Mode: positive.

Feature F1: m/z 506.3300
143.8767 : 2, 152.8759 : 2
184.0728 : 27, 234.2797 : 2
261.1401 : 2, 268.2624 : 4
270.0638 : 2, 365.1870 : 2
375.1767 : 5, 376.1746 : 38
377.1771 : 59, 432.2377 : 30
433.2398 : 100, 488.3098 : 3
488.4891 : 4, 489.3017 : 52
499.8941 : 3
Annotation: No annotation. It comes off at 6.0 min.

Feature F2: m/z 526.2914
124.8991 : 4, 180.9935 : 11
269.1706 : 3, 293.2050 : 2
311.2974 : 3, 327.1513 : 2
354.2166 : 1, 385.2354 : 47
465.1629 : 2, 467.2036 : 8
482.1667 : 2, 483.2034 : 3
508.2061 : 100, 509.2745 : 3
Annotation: Tentative composition C30H36N7O2+. This scan alone may not settle the call. It comes off at 6.7 min.

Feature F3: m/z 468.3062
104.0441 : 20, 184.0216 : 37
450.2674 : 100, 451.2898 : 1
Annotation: Composition C22H47NO7P+; not identified further. This scan alone may not settle the call. Much of the strong signal is not assigned to this ion. It comes off at 6.2 min.

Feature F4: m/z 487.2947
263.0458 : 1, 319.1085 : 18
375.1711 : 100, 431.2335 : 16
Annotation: [M+H]+ of C29H43O4P; best candidate, uncertain: CC(C)(C)c1cc2c(c(C(C)(C)C)c1)OP(=O)(O)Oc1c(cc(C(C)(C)C)cc1C(C)(C)C)C2. Confidence 0.54. It comes off at 6.0 min.
Structure candidates for C29H43O4P [M+H]+, most likely first: CC(C)(C)c1cc2c(c(C(C)(C)C)c1)OP(=O)(O)Oc1c(cc(C(C)(C)C)cc1C(C)(C)C)C2 0.54 | CC(C)(C)c1ccc2c(C(C)(C)C)c1Cc1c(C(C)(C)C)ccc(c1C(C)(C)C)OP(=O)(O)O2 0.04 | COP1(=O)Oc2c(cc(C(C)(C)C)cc2C(C)(C)C)-c2cc(C(C)(C)C)cc(C(C)(C)C)c2O1 0.04 | CC(C)(C)c1cc2c(c(C(C)(C)C)c1)Cc1c(cc(C(C)(C)C)cc1C(C)(C)C)OP(=O)(O)O2 0.04 | none of these 0.34
Peak formulas, by exact mass: m/z 319.1085 C17H20O4P+ (C12H24 lost) | m/z 375.1711 C21H28O4P+ (C8H16 lost) | m/z 431.2335 C25H36O4P+ (C4H8 lost)

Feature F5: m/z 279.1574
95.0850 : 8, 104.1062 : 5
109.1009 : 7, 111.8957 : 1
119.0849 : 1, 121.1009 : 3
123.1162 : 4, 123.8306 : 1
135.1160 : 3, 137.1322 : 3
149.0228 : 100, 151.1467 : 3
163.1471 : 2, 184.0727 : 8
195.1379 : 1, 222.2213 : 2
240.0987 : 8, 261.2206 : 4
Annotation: C16H23O4+; most likely C16H22O4 as [M+H]+. No structure assigned. Class: Benzene and substituted derivatives. Confidence 0.96. It comes off at 6.6 min.
Structure candidates for C16H22O4 [M+H]+, most likely first: Dibutyl phthalate, CCCCOC(=O)c1ccccc1C(=O)OCCCC 0.30 | Diisobutyl phthalate, CC(C)COC(=O)c1ccccc1C(=O)OCC(C)C 0.07 | MEHP, CCCCC(CC)COC(=O)c1ccccc1C(=O)O 0.05 | none of these 0.58
Peak formulas, by exact mass: m/z 95.0850 C7H11+ (C9H12O4 lost) | m/z 109.1009 C8H13+ (C8H10O4 lost) | m/z 149.0228 C8H5O3+ (C8H18O lost)

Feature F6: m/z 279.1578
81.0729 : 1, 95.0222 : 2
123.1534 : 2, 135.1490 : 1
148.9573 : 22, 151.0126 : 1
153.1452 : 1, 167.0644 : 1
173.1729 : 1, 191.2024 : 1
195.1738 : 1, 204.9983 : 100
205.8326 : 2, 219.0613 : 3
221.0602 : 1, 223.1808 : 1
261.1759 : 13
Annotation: Composition C16H23O4+; not identified further. This scan alone may not settle the call. Much of the strong signal is not assigned to this ion. It comes off at 5.1 min.

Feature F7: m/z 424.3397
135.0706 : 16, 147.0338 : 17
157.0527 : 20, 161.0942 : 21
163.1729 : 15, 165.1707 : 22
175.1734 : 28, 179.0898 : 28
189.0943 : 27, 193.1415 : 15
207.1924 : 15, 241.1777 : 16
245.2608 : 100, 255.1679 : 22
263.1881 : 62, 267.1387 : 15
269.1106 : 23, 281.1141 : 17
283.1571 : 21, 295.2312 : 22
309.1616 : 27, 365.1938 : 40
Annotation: Tentative composition C25H46NO4+. It comes off at 6.5 min.

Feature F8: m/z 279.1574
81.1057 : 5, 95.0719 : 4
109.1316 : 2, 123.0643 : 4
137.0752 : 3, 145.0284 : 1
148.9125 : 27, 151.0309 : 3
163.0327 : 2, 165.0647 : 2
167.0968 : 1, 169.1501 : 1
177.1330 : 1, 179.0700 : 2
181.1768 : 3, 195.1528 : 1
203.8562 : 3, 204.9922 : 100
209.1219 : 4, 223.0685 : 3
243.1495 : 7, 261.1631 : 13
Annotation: Composition C16H23O4+; not identified further. This scan alone may not settle the call. Much of the strong signal is not assigned to this ion. It comes off at 6.1 min.

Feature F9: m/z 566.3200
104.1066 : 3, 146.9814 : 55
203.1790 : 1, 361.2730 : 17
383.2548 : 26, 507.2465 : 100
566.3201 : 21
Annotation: Probably LPC 20:4, C28H50NO7P, as [M+Na]+. Confidence 0.85. It comes off at 6.4 min.
Peak formulas, by exact mass: m/z 146.9814 C2H5NaO4P+ | m/z 361.2730 C23H37O3+ | m/z 507.2465 C25H41NaO7P+ (C3H9N lost) | m/z 566.3201 C28H50NNaO7P+ precursor

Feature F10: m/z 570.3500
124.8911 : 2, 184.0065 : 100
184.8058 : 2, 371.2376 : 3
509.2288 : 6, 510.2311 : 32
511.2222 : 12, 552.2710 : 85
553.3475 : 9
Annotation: Tentative composition C30H53NO7P+. This scan alone may not settle the call. Much of the strong signal is not assigned to this ion. It comes off at 7.0 min.

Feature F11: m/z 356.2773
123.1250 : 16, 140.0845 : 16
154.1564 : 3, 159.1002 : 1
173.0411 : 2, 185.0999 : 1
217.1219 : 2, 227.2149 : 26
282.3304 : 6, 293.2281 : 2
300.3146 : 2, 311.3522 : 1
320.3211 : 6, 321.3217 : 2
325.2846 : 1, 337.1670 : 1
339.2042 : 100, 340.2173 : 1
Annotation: Tentative composition C20H38NO4+. This scan alone may not settle the call. Much of the strong signal is not assigned to this ion. It comes off at 6.3 min.

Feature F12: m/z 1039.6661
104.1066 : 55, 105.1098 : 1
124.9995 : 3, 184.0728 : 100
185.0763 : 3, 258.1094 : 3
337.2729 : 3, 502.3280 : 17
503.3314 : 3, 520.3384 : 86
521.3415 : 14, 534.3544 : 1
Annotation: Tentative composition C52H101N2O14P2+. Class: Glycerophospholipids. Confidence 0.84. It comes off at 6.8 min.
Peak formulas, by exact mass: m/z 104.1066 C5H14NO+ | m/z 184.0728 C5H15NO4P+

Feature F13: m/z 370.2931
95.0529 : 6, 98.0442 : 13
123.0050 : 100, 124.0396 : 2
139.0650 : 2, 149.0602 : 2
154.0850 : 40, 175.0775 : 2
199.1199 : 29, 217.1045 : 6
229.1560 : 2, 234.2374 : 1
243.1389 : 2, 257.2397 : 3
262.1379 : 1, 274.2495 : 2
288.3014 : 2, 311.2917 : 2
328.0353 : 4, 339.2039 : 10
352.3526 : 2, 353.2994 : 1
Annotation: Tentative composition C21H40NO4+. It comes off at 6.6 min.

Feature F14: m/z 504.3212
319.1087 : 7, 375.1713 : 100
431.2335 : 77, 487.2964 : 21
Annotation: Tentative composition C29H47NO4P+. Confidence 0.59. It comes off at 5.9 min.
Structure candidates for C29H43O4P [M+NH4]+, most likely first: CC(C)(C)c1cc2c(c(C(C)(C)C)c1)OP(=O)(O)Oc1c(cc(C(C)(C)C)cc1C(C)(C)C)C2 0.47 | none of these 0.53
Peak formulas, by exact mass: m/z 319.1087 C17H20O4P+ (C12H27N lost) | m/z 375.1713 C21H28O4P+ (C8H19N lost) | m/z 431.2335 C25H36O4P+ (C4H11N lost) | m/z 487.2964 C29H44O4P+ (NH3 lost)

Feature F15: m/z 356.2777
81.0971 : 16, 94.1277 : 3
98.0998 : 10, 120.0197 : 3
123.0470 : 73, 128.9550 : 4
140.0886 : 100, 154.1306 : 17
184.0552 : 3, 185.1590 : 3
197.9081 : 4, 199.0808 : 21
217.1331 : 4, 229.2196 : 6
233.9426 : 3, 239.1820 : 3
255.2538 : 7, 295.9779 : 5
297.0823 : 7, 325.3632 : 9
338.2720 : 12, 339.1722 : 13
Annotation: Tentative composition C20H38NO4+. Much of the strong signal is not assigned to this ion. It comes off at 5.7 min.

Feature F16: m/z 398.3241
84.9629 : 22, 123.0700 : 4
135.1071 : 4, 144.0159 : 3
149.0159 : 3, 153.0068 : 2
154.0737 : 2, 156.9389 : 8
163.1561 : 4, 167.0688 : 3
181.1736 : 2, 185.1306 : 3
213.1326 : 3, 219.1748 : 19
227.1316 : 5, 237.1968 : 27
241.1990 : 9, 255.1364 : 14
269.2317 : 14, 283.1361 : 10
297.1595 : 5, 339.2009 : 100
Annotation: Tentative composition C23H44NO4+. This scan alone may not settle the call. Much of the strong signal is not assigned to this ion. It comes off at 6.3 min.

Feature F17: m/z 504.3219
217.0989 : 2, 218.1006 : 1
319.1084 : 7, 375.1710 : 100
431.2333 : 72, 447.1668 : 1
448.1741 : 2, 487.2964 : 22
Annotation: Tentative composition C29H47NO4P+. Confidence 0.59. It comes off at 5.4 min.
Structure candidates for C29H43O4P [M+NH4]+, most likely first: CC(C)(C)c1cc2c(c(C(C)(C)C)c1)OP(=O)(O)Oc1c(cc(C(C)(C)C)cc1C(C)(C)C)C2 0.47 | none of these 0.53
Peak formulas, by exact mass: m/z 319.1084 C17H20O4P+ (C12H27N lost) | m/z 375.1710 C21H28O4P+ (C8H19N lost) | m/z 431.2333 C25H36O4P+ (C4H11N lost) | m/z 487.2964 C29H44O4P+ (NH3 lost)

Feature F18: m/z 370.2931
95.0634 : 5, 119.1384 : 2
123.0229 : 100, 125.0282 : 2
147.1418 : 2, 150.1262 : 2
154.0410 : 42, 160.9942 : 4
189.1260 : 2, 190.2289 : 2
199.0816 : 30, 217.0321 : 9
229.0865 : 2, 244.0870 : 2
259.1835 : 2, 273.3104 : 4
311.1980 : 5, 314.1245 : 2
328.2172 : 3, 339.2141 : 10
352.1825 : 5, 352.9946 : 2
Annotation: Tentative composition C21H40NO4+. It comes off at 6.0 min.

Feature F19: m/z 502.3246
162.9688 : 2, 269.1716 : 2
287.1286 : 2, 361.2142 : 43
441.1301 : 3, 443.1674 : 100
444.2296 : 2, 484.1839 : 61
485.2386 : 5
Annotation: Tentative composition C26H49NO6P+. This scan alone may not settle the call. It comes off at 6.8 min.

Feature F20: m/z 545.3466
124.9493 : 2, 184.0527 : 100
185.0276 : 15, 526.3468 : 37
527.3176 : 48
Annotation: Tentative composition C31H50N2O4P+. Another ion of the same compound would help confirm this. It comes off at 6.4 min.

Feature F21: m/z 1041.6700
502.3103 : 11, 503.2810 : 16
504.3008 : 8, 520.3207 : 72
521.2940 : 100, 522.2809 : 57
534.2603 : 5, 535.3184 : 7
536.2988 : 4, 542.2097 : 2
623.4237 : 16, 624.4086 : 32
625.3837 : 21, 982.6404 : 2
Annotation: Tentative composition C52H101N2O14P2+. The selected precursor is its M+2 isotope peak. It comes off at 6.8 min.

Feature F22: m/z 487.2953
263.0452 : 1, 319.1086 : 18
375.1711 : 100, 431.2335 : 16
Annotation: [M+H]+ of C29H43O4P; best candidate, uncertain: CC(C)(C)c1cc2c(c(C(C)(C)C)c1)OP(=O)(O)Oc1c(cc(C(C)(C)C)cc1C(C)(C)C)C2. Class: Organic phosphoric acids and derivatives. Confidence 0.54. It comes off at 5.3 min.
Structure candidates for C29H43O4P [M+H]+, most likely first: CC(C)(C)c1cc2c(c(C(C)(C)C)c1)OP(=O)(O)Oc1c(cc(C(C)(C)C)cc1C(C)(C)C)C2 0.54 | CC(C)(C)c1ccc2c(C(C)(C)C)c1Cc1c(C(C)(C)C)ccc(c1C(C)(C)C)OP(=O)(O)O2 0.04 | COP1(=O)Oc2c(cc(C(C)(C)C)cc2C(C)(C)C)-c2cc(C(C)(C)C)cc(C(C)(C)C)c2O1 0.04 | CC(C)(C)c1cc2c(c(C(C)(C)C)c1)Cc1c(cc(C(C)(C)C)cc1C(C)(C)C)OP(=O)(O)O2 0.04 | none of these 0.34
Peak formulas, by exact mass: m/z 319.1086 C17H20O4P+ (C12H24 lost) | m/z 375.1711 C21H28O4P+ (C8H16 lost) | m/z 431.2335 C25H36O4P+ (C4H8 lost)

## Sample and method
Organism or sample type: Homo sapiens
Mass spectrometer: LTQ Velos ETD
Clinical group: undiagnosed disease network participant (proband or relative)
Method: LC-MS/MS lipidomics, positive mode
Material: blood plasma
Study: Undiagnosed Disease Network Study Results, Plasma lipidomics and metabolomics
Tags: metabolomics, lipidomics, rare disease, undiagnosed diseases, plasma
